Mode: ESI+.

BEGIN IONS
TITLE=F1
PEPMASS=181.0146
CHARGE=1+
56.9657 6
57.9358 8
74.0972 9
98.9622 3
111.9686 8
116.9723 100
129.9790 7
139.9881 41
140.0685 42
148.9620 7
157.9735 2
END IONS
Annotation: Reads as inorganic or metal-containing ion. Estimated probability 0.80. Retention 4.5 min.

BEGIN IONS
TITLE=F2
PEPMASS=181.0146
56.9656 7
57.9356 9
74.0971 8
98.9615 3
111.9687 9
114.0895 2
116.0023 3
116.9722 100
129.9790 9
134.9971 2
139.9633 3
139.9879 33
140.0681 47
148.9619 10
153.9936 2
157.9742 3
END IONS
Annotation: Reads as inorganic or metal-containing ion. Estimated probability 0.80. Retention 4.2 min.

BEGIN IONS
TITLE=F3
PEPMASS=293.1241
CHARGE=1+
57.0345 7 C3H5O+
69.0344 12 C4H5O+
71.0500 30 C4H7O+
73.0295 9 C3H5O2+
75.0448 12 C3H7O2+
79.0547 8 C6H7+
83.0498 31 C5H7O+
85.0292 100 C4H5O2+
99.0445 10 C5H7O2+ loss of C7H14O6
107.0860 9 C8H11+ loss of C4H10O8
111.0445 25 C6H7O2+ loss of C6H14O6
129.0546 30 C6H9O3+ loss of C6H12O5
147.0654 14 C6H11O4+ loss of C6H10O4
153.0544 13 C8H9O3+ loss of C4H12O5
219.9344 7
239.0926 15 C12H15O5+ loss of 3 H2O
247.0847 14
275.1159 8
END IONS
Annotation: Tentative composition C12H21O8+. A better scan would help confirm this. Estimated probability 0.83. Retention 2.4 min.

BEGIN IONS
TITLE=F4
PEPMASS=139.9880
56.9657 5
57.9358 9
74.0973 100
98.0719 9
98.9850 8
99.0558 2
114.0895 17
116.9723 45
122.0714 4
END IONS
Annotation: Reads as inorganic or metal-containing ion. A better scan would help confirm this. Estimated probability 0.78. Retention 4.3 min.

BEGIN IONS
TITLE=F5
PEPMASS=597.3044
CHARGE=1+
55.0552 14 C4H7+
57.0345 17 C3H5O+
60.0104 6
67.0549 26 C5H7+
69.0707 29 C5H9+
81.0706 32 C6H9+
83.0862 15 C6H11+
89.9093 7
93.0706 11 C7H9+
95.0860 23 C7H11+
98.9847 9 H4O4P+
109.1017 8 C8H13+
284.7861 9
288.8153 7
337.2738 100 C21H37O3+
END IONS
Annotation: A weak lead: LPI 18:2, C27H49O12P, [M+H]+. Estimated probability 0.65. Retention 4.2 min.

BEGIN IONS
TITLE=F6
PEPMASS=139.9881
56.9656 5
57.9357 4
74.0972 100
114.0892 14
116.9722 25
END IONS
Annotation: Reads as inorganic or metal-containing ion. A better scan would help confirm this. Estimated probability 0.78. Retention 3.3 min.

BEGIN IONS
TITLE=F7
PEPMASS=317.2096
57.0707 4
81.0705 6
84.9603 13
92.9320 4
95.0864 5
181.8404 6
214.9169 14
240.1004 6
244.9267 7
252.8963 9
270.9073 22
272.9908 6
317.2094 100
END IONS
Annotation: The ion is C18H30NaO3+. This ion alone may not settle the call. Retention 4.7 min.

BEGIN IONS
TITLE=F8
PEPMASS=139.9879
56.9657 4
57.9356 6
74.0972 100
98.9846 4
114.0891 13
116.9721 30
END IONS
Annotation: Reads as inorganic or metal-containing ion. A better scan would help confirm this. Estimated probability 0.78. Retention 3.4 min.

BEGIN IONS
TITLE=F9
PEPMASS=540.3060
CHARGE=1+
60.0816 3
67.0551 3
71.0737 3
81.0706 4
86.0972 22 C5H12N+
95.0862 3
104.1075 100 C5H14NO+
107.0862 2
146.9820 20 C2H5NaO4P+
335.2593 6 C21H35O3+
481.2327 41 C23H39NaO7P+ loss of C3H9N
481.3025 3
540.3065 43 C26H48NNaO7P+ precursor
END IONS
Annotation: Likely formula C26H48NO7P ([M+Na]+, ion C26H48NNaO7P+). Likely class: Glycerophospholipids. Estimated probability 0.96. Retention 4.2 min.

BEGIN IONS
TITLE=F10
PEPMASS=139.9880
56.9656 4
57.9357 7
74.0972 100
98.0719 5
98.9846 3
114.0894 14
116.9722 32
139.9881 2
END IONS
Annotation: Reads as inorganic or metal-containing ion. A better scan would help confirm this. Estimated probability 0.78. Retention 3.7 min.

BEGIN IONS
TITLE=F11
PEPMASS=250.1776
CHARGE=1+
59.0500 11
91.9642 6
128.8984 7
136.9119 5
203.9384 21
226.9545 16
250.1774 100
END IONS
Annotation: The ion is C13H25NNaO2+. This ion alone may not settle the call. Retention 3.1 min.

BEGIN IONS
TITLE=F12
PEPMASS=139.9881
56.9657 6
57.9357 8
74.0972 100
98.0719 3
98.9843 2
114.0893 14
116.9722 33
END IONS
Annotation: Reads as inorganic or metal-containing ion. A better scan would help confirm this. Estimated probability 0.78. Retention 3.8 min.

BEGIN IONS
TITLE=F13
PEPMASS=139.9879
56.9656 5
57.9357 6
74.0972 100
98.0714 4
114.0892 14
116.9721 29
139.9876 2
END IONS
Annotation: Reads as inorganic or metal-containing ion. A better scan would help confirm this. Estimated probability 0.78. Retention 3.6 min.

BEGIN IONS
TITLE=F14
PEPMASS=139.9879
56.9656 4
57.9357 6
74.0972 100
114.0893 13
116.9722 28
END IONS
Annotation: Reads as inorganic or metal-containing ion. A better scan would help confirm this. Estimated probability 0.78. Retention 3.2 min.

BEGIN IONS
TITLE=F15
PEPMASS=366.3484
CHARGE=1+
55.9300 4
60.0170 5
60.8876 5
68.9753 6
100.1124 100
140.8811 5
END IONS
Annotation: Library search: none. Tentative formulas, best first: C22H44N3O+ 0.25. By mass alone: 100.1124 C6H14N+. Retention 2.4 min.

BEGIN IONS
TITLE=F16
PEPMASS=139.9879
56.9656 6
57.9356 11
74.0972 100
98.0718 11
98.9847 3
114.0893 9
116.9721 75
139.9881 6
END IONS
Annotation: Reads as inorganic or metal-containing ion. A better scan would help confirm this. Estimated probability 0.78. Retention 4.5 min.

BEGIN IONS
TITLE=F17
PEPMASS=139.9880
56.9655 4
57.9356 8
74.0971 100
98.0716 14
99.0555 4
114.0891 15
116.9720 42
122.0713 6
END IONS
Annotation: Reads as inorganic or metal-containing ion. A better scan would help confirm this. Estimated probability 0.78. Retention 4.1 min.

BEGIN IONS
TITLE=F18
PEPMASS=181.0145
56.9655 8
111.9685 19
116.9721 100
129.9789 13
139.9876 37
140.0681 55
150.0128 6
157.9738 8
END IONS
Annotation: Reads as inorganic or metal-containing ion. Estimated probability 0.80. Retention 4.0 min.

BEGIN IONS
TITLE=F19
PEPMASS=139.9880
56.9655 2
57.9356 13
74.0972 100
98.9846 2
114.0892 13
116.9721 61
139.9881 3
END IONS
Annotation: Reads as inorganic or metal-containing ion. A better scan would help confirm this. Estimated probability 0.78. Retention 4.7 min.

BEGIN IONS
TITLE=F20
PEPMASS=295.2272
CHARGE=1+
55.0552 10 C4H7+
67.0553 33 C5H7+
69.0708 26 C5H9+
79.0550 19 C6H7+
81.0343 40 C5H5O+
81.0707 29 C6H9+
83.0499 10 C5H7O+
91.0552 11 C7H7+
93.0705 27 C7H9+
95.0498 21 C6H7O+
95.0861 14 C7H11+
105.0706 14 C8H9+ loss of C10H22O3
107.0859 20 C8H11+ loss of C10H20O3
109.1019 12 C8H13+ loss of C10H18O3
133.1014 13 C10H13+ loss of C8H18O3
151.1120 45 C10H15O+ loss of C8H16O2
165.1277 9 C11H17O+ loss of C7H14O2
277.2165 100 C18H29O2+ loss of H2O
END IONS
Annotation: A weak lead: FA 18:3;O, C18H30O3, [M+H]+. Estimated probability 0.56. Retention 4.7 min.

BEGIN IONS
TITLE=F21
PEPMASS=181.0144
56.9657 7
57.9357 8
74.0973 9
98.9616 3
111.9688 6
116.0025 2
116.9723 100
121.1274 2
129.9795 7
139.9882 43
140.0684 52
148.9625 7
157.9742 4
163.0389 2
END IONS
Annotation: Reads as inorganic or metal-containing ion. Estimated probability 0.80. Retention 4.4 min.

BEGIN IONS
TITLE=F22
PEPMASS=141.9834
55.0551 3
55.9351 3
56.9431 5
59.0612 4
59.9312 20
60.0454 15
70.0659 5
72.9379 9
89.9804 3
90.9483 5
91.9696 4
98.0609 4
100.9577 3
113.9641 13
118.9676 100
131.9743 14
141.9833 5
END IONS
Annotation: Reads as inorganic or metal-containing ion. Estimated probability 0.80. Retention 4.8 min.

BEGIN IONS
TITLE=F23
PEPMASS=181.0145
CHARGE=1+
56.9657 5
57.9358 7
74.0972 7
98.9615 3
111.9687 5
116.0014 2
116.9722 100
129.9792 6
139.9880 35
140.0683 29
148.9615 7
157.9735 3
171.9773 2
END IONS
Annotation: Reads as inorganic or metal-containing ion. Estimated probability 0.80. Retention 4.6 min.

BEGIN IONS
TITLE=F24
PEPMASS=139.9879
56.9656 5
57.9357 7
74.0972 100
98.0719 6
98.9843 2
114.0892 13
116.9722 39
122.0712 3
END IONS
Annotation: Reads as inorganic or metal-containing ion. A better scan would help confirm this. Estimated probability 0.78. Retention 4.0 min.

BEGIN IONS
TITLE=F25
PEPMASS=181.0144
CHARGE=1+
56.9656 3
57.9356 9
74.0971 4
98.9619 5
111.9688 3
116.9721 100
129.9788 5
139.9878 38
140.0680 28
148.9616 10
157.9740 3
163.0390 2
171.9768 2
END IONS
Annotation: Reads as inorganic or metal-containing ion. Estimated probability 0.80. Retention 4.8 min.

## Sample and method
Organism or sample type: Solanum tuberosum
Acquired on: Orbitrap
Sample: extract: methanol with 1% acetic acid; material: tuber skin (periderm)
